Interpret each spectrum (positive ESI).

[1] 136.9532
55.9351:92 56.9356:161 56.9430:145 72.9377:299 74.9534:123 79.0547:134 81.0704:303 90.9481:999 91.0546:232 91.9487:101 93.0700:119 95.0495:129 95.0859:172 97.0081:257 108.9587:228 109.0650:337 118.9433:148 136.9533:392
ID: Reads as iron adduct ion (FeCH5O4+). Confidence 0.97. It comes off at 3.9 min.

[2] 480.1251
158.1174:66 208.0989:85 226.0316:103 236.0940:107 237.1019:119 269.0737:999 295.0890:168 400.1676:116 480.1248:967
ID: C21H26N3O6S2+; most likely C21H25N3O6S2 as [M+H]+. No structure assigned. It comes off at 5.0 min.

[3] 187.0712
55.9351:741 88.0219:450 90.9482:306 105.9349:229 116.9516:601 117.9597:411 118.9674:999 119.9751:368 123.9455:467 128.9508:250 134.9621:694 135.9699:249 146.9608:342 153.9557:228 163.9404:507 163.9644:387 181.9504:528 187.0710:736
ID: Unknown. It comes off at 4.0 min.

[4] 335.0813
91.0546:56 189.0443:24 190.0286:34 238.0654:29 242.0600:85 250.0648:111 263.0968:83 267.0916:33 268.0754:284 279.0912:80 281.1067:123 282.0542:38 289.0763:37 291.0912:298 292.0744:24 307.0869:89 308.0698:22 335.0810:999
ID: Mass differences fit CO to 307.0869, CH2O2 to 289.0763. By mass alone: 91.0546 C7H7+. Commonly read as 91.0546 (benzyl or tropylium), though other structures fit. It comes off at 5.2 min.

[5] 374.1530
221.1070:999[C15H13N2+] 269.0739:110 374.1521:633[precursor]
ID: C19H24N3O3S+; most likely C19H23N3O3S as [M+H]+. No structure assigned. Confidence 0.88. It comes off at 5.1 min.

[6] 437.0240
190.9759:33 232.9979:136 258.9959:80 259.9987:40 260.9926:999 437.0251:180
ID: Mass differences fit C6H8O6 to 260.9926. Tentative formulas, best first: C12H13N4O12S+ (97% of fragment height). It comes off at 5.2 min.

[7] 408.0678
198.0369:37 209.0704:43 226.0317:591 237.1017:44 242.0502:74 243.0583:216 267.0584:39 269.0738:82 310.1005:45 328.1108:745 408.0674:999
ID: Tentative formulas, best first: C20H21Cl2NO2P+ (79% of fragment height). It comes off at 5.1 min.

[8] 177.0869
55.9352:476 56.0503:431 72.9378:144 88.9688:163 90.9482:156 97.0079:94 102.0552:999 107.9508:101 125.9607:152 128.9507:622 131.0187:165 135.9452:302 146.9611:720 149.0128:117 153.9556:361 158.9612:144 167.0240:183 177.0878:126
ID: [M+H]+ of C6H12N2O4; best candidate, uncertain: Ethylenediaminediacetic acid, O=C(O)CNCCNCC(=O)O. Some main peaks are unassigned, so the spectrum may be mixed. It comes off at 4.3 min.

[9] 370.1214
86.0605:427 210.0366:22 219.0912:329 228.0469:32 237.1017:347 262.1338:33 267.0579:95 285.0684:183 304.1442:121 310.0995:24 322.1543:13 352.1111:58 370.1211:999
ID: Mass differences fit H2O to 352.1111. By mass alone: 86.0605 C4H8NO+. It comes off at 4.9 min.

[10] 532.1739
114.0914:37 221.1069:999[C15H13N2+] 247.1224:161 269.0738:72 308.1750:201 356.1420:81 484.2059:30 532.1737:797[precursor]
ID: C25H30N3O8S+; most likely C25H29N3O8S as [M+H]+. No structure assigned. Class: Benzothiazepines. Confidence 0.85. It comes off at 5.2 min.
Candidates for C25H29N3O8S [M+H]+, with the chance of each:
O=C(O)C1OC(OCCN2CCN(C3=Nc4ccccc4[S+]([O-])c4ccccc43)CC2)C(O)C(O)C1O (in silico) 0.13
other 0.87

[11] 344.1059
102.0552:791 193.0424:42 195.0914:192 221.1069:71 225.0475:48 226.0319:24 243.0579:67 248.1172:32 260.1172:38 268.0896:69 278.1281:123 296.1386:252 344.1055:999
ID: Reads as calcium adduct ion (CaC15H25O4Cl+). Confidence 0.51. It comes off at 5.0 min.

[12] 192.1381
58.0659:220[C3H8N+ dimethyliminium] 94.0655:38[C6H8N+] 105.0702:354[C8H9+] 107.9602:77 128.0190:52 132.0443:27 133.0523:117 133.0647:746[C9H9O+ (*Cc1ccc(C(C)=O)cc1)] 146.0597:174 146.0962:95[C10H12N+] 150.0547:26 168.9793:27 169.9593:31 174.0548:61 192.1380:999[precursor]
ID: [M]+ of C12H18NO, probably (4-acetylphenyl)methyl-trimethylazanium, CC(=O)c1ccc(C[N+](C)(C)C)cc1. Confidence 0.72. It comes off at 4.7 min.
Candidates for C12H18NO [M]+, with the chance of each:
(4-acetylphenyl)methyl-trimethylazanium, CC(=O)c1ccc(C[N+](C)(C)C)cc1 0.72
other 0.28

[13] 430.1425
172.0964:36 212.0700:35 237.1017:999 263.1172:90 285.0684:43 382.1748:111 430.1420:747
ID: C21H24N3O5S+; most likely C21H23N3O5S as [M+H]+. No structure assigned. It comes off at 5.0 min.

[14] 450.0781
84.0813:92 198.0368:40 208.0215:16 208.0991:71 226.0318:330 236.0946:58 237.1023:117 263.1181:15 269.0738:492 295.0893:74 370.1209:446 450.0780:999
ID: C19H20N3O6S2+; most likely C19H19N3O6S2 as [M+H]+. No structure assigned. It comes off at 5.0 min.

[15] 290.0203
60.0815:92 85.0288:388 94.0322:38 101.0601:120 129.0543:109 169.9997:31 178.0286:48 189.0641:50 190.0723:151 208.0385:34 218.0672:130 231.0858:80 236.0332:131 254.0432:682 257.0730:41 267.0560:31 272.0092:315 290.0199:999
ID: By mass alone: 85.0288 C4H5O2+. Commonly read as 85.0288 (the acylcarnitine marker), though other structures fit. It comes off at 4.7 min.

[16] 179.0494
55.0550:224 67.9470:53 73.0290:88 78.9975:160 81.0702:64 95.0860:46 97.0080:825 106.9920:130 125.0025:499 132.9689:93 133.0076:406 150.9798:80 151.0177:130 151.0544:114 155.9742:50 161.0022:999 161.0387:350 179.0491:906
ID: Mass differences fit H2O to 161.0387, CO to 151.0544, C2H4 to 151.0177, C2H6O to 133.0076. By mass alone: 73.0290 C3H5O2+. It comes off at 4.2 min.

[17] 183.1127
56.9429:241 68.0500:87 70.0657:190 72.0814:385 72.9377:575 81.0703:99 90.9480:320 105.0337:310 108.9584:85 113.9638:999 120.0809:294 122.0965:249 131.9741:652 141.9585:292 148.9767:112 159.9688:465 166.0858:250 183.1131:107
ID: Best ion formula, uncertain: C9H15N2O2+. This spectrum alone may not be enough to confirm it. Some main peaks are unassigned, so the spectrum may be mixed. It comes off at 2.2 min.

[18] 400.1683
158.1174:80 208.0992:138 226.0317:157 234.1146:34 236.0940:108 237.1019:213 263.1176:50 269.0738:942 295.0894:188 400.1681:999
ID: Ion formula C21H26N3O3S+; adduct and structure open. It comes off at 4.9 min.

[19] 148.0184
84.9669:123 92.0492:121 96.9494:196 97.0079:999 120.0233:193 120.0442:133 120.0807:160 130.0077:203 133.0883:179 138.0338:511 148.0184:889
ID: Mass differences fit H2O to 130.0077, CO to 120.0233. It comes off at 4.8 min.

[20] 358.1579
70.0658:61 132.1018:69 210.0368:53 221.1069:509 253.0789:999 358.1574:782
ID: C19H24N3O2S+; most likely C19H23N3O2S as [M+H]+. No structure assigned. It comes off at 5.1 min.

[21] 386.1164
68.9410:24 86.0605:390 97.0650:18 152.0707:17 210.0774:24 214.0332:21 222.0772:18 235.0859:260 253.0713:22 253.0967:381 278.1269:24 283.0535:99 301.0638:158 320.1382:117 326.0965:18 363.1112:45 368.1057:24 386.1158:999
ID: C19H20N3O4S+; most likely C19H19N3O4S as [M+H]+. No structure assigned. It comes off at 4.8 min.

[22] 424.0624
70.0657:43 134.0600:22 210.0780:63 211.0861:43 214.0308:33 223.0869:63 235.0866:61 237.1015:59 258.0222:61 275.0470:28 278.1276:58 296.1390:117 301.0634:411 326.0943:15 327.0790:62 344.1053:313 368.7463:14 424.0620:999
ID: By mass alone: 134.0600 C8H8NO+, 70.0657 C4H8N+. It comes off at 5.1 min.

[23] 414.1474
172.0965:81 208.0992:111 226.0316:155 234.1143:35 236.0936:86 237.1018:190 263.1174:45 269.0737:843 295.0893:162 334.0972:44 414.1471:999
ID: C21H24N3O4S+; most likely C21H23N3O4S as [M+H]+. No structure assigned. It comes off at 4.9 min.

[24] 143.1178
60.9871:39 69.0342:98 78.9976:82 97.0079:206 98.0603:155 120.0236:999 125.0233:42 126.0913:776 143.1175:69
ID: Ion formula C7H15N2O+; adduct and structure open. It comes off at 4.8 min.

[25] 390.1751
91.0547:78[C7H7+] 95.0496:42[C6H7O+] 119.0494:163[C8H7O+] 119.0564:30 123.0441:210[C7H7O2+] 136.0755:719[C8H10NO+] 147.0439:112[C9H7O2+] 165.0542:459[C9H9O3+] 182.0809:999[C9H12NO3+]
ID: Best ion formula, uncertain: C17H28NO9+. Confidence 0.56. It comes off at 1.5 min.

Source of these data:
Source: Homo sapiens
Study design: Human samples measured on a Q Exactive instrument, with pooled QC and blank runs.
This injection: method: Q Exactive
Title: data grenoble-08-06-2020-blabla
Tags: chu
